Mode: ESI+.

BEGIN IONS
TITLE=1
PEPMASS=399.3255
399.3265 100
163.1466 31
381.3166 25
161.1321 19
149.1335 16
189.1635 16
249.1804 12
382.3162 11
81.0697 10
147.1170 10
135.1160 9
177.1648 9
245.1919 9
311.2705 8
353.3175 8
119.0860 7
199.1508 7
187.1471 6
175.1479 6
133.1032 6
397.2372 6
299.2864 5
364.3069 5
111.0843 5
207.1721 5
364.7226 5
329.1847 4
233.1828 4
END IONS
Ion formula C27H43O2+; adduct and structure open. tR 7.2 min.

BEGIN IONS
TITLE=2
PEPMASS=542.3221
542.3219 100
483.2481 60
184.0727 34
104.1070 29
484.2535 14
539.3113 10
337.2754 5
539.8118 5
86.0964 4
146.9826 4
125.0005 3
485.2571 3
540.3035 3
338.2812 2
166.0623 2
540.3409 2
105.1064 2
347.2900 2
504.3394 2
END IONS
Likely the lipid LPC 18:2 (C26H50NO7P, [M+Na]+). tR 7.3 min.
Assigned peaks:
  m/z 86.0964 C5H12N+
  m/z 104.1070 C5H14NO+
  m/z 146.9826 C2H5NaO4P+
  m/z 483.2481 C23H41NaO7P+ (C3H9N lost)
  m/z 542.3219 C26H50NNaO7P+ (precursor)

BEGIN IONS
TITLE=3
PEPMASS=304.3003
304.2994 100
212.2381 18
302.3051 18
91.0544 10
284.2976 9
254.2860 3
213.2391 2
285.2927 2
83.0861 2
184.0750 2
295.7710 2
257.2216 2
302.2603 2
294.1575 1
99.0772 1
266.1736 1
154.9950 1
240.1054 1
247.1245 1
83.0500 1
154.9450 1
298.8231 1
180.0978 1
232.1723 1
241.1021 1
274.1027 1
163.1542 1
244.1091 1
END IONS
Benzododecinium, CCCCCCCCCCCC[N+](C)(C)Cc1ccccc1 or a close isomer (C21H38N, [M]+). tR 7.3 min.

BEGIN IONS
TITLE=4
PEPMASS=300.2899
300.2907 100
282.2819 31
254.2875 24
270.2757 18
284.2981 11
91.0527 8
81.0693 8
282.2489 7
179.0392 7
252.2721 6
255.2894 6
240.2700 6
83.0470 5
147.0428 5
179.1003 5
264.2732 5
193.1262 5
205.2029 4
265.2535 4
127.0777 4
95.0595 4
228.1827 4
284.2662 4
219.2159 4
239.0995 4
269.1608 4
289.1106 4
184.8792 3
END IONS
Ion formula C18H38NO2+; adduct and structure open. tR 7.3 min.

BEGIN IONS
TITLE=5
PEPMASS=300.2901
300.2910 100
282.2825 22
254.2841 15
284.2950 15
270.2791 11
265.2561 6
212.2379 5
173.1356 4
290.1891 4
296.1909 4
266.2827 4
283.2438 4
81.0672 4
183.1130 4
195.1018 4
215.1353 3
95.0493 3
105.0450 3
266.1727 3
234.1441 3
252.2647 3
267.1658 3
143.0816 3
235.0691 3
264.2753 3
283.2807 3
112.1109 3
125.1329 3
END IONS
Ion formula C18H38NO2+; adduct and structure open. tR 7.3 min.

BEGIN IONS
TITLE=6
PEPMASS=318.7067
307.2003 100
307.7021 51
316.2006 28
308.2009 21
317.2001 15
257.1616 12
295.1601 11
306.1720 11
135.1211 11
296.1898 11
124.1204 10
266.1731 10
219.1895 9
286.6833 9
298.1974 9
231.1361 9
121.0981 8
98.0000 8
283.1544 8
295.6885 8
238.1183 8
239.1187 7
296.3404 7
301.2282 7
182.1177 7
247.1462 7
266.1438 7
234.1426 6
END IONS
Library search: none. No confident formula. tR 7.3 min.

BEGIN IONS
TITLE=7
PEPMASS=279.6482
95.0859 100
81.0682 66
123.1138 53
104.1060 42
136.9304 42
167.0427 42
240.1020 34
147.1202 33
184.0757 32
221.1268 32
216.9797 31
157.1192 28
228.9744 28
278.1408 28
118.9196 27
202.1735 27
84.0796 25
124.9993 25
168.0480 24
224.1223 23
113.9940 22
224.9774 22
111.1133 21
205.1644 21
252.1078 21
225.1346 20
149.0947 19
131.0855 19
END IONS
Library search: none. No confident formula. tR 7.3 min.

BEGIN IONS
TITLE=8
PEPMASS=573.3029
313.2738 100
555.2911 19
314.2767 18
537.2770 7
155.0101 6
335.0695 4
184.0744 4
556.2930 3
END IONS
Tentatively the lipid LPI 16:0 (C25H49O12P, [M+H]+). A better scan would help confirm this. tR 7.3 min.
Assigned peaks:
  m/z 155.0101 C3H8O5P+
  m/z 313.2738 C19H37O3+
  m/z 555.2911 C25H48O11P+ (H2O lost)

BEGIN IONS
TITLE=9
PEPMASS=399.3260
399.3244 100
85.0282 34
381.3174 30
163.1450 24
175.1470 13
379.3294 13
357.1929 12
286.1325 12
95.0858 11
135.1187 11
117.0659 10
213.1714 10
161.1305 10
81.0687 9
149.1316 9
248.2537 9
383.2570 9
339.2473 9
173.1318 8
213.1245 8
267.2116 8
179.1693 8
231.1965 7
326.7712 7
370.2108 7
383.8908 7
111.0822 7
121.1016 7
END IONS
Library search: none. No confident formula. Small ions: 173.1318 C13H17+, 149.1316 C11H17+, 121.1016 C9H13+, 117.0659 C4H9N2O2+, 95.0858 C7H11+, 85.0282 C4H5O2+. tR 7.3 min.

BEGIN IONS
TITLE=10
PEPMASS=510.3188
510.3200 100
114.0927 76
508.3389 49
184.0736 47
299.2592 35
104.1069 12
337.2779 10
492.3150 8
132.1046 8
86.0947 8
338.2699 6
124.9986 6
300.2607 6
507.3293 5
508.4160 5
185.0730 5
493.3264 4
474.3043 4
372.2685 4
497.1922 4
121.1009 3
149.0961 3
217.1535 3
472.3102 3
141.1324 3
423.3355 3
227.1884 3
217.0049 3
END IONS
Ion C24H49NO8P+, likely [M+H]+ of C24H48NO8P; structure open. tR 7.3 min.

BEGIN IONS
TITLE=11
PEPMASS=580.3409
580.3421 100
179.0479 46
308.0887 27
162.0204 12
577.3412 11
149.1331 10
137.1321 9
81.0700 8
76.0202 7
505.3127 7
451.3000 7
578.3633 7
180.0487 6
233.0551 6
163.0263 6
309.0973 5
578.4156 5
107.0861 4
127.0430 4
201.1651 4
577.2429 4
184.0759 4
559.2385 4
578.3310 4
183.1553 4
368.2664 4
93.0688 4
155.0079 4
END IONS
Tentative composition C30H50N3O6S+. tR 7.3 min.
Assigned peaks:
  m/z 81.0700 C6H9+
  m/z 107.0861 C8H11+
  m/z 137.1321 C10H17+
  m/z 149.1331 C11H17+
  m/z 155.0079 C5H3N2O4+
  m/z 179.0479 C5H11N2O3S+
  m/z 233.0551 C11H9N2O4+
  m/z 308.0887 C13H14N3O6+
  m/z 451.3000 C25H43N2O3S+ (C5H7NO3 lost)
  m/z 505.3127 C27H43N3O6+•
  m/z 580.3421 C30H50N3O6S+ (precursor)
Ranked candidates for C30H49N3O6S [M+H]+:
  CC(C)=CCCC(C)=CCCC(C)=CCCC(C)=CCNC(CCC(=O)NC(CS)C(=O)NCC(=O)O)C(=O)O, p=30%
  CC(C)=CCCC(C)=CCCC(C)=CCCC(C)=CCSCC(NC(=O)CCC(N)C(=O)O)C(=O)NCC(=O)O, p=13%
  not listed, p=57%

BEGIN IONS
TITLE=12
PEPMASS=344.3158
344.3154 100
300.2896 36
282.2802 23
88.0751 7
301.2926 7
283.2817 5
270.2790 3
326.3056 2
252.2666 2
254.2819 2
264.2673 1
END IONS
Ion C20H42NO3+, likely [M+H]+ of C20H41NO3; structure open. tR 7.3 min.
Assigned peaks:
  m/z 88.0751 C4H10NO+
  m/z 270.2790 C17H36NO+ (C3H6O2 lost)
  m/z 282.2802 C18H36NO+ (C2H6O2 lost)
  m/z 300.2896 C18H38NO2+ (C2H4O lost)
  m/z 326.3056 C20H40NO2+ (H2O lost)
  m/z 344.3154 C20H42NO3+ (precursor)
Ranked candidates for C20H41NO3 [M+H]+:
  4-(hydroxymethyl)-2-methyl-6-tetradecyl-1,3-oxazinan-5-ol, CCCCCCCCCCCCCCC1OC(C)NC(CO)C1O, p=10%
  not listed, p=90%

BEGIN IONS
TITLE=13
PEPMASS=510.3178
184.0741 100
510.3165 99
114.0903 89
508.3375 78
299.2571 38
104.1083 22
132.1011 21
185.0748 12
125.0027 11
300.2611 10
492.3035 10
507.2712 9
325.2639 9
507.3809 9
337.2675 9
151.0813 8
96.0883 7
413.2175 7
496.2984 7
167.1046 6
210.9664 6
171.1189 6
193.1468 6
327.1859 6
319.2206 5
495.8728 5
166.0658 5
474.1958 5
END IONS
Tentative composition C24H49NO8P+. Likely class: Glycerophospholipids. tR 7.3 min.
Assigned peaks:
  m/z 114.0903 C6H12NO+
  m/z 132.1011 C6H14NO2+
  m/z 166.0658 C12H8N+
  m/z 184.0741 C5H15NO4P+
  m/z 299.2571 C18H35O3+
  m/z 510.3165 C24H49NO8P+ (precursor)

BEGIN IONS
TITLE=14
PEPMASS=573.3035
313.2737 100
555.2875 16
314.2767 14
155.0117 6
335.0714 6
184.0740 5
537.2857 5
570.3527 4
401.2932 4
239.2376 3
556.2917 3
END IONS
Tentatively the lipid LPI 16:0 (C25H49O12P, [M+H]+). A better scan would help confirm this. tR 7.4 min.
Assigned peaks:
  m/z 313.2737 C19H37O3+

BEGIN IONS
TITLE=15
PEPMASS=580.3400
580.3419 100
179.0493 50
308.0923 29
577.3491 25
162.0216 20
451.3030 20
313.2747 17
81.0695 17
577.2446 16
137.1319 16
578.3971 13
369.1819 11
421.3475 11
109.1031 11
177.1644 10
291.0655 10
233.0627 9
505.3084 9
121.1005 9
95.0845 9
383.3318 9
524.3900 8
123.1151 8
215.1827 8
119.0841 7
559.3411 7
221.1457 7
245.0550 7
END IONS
Ion C30H50N3O6S+, likely [M+H]+ of C30H49N3O6S; structure open. tR 7.4 min.
Assigned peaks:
  m/z 81.0695 C6H9+
  m/z 95.0845 C7H11+
  m/z 121.1005 C9H13+
  m/z 137.1319 C10H17+
  m/z 162.0216 C5H8NO3S+
  m/z 177.1644 C13H21+
  m/z 215.1827 C13H27S+
  m/z 233.0627 C13H13O2S+
  m/z 245.0550 C12H9N2O4+
  m/z 313.2747 C19H37O3+
  m/z 383.3318 C27H43O+ (C3H7N3O5S lost)
  m/z 505.3084 C28H45N2O4S+ (C2H5NO2 lost)
  m/z 580.3419 C30H50N3O6S+ (precursor)
Ranked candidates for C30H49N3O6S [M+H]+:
  CC(C)=CCCC(C)=CCCC(C)=CCCC(C)=CCNC(CCC(=O)NC(CS)C(=O)NCC(=O)O)C(=O)O, p=38%
  CC(C)=CCCC(C)=CCCC(C)=CCCC(C)=CCSCC(NC(=O)CCC(N)C(=O)O)C(=O)NCC(=O)O, p=25%
  not listed, p=37%

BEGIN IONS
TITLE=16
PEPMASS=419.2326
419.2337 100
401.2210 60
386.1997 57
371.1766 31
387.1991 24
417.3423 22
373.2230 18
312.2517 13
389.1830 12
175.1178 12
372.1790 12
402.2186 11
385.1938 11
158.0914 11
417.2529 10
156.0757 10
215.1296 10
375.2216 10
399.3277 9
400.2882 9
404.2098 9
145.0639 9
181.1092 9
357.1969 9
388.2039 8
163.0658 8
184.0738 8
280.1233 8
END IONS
Tentative composition C26H31N2O3+. tR 7.4 min.

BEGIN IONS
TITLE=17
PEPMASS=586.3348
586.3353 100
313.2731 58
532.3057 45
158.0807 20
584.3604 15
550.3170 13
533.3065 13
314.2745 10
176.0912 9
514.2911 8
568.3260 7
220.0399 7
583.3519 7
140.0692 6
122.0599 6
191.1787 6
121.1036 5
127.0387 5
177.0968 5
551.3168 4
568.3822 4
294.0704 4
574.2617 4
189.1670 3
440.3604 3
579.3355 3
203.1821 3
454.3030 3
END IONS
Ion C26H53NO11P+, likely [M+H]+ of C26H52NO11P; structure open. Likely class: Glycerophospholipids. tR 7.4 min.
Assigned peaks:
  m/z 122.0599 C7H8NO+
  m/z 127.0387 C6H7O3+
  m/z 158.0807 C7H12NO3+
  m/z 176.0912 C7H14NO4+
  m/z 191.1787 C14H23+
  m/z 313.2731 C19H37O3+
  m/z 514.2911 C26H45NO7P+ (H8O4 lost)
  m/z 568.3260 C26H51NO10P+ (H2O lost)
  m/z 586.3353 C26H53NO11P+ (precursor)

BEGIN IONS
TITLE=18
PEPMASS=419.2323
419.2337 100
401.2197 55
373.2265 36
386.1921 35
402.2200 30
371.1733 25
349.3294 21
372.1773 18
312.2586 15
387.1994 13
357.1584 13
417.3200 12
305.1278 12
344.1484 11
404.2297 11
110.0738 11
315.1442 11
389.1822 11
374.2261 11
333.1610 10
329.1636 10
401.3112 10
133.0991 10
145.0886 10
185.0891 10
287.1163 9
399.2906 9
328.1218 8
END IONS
Tentative composition C26H31N2O3+. A better scan would help confirm this. tR 7.4 min.

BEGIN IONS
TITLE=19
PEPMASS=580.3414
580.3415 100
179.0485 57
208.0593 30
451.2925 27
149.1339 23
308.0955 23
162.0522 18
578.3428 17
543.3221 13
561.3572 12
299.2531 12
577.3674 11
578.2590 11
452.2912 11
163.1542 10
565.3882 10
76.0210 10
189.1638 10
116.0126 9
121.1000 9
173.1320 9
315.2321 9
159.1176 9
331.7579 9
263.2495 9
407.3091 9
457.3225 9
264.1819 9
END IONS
Tentative composition C30H50N3O6S+. tR 7.4 min.
Assigned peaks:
  m/z 76.0210 C2H6NS+
  m/z 159.1176 C12H15+
  m/z 173.1320 C13H17+
  m/z 189.1638 C14H21+
  m/z 208.0593 C10H10NO4+
  m/z 264.1819 C15H24N2O2+•
  m/z 308.0955 C15H18NO4S+
  m/z 315.2321 C21H31O2+
  m/z 407.3091 C24H43N2OS+ (C6H7NO5 lost)
  m/z 451.2925 C25H41NO6+•
  m/z 452.2912 C27H38N3O3+ (C3H12O3S lost)
  m/z 457.3225 C28H45N2OS+ (C2H5NO5 lost)
  m/z 580.3415 C30H50N3O6S+ (precursor)
Ranked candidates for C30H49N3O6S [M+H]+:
  CC(C)=CCCC(C)=CCCC(C)=CCCC(C)=CCSCC(NC(=O)CCC(N)C(=O)O)C(=O)NCC(=O)O, p=29%
  CC(C)=CCCC(C)=CCCC(C)=CCCC(C)=CCNC(CCC(=O)NC(CS)C(=O)NCC(=O)O)C(=O)O, p=9%
  not listed, p=62%

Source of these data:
Sample origin: Mus musculus
Mass spectrometer: maXis
Study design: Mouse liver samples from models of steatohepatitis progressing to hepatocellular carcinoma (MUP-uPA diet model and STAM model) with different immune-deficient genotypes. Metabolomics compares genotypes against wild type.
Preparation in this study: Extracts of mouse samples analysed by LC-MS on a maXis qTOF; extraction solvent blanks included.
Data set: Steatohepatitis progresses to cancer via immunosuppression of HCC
Tags: HCC, NAFLD, NASH
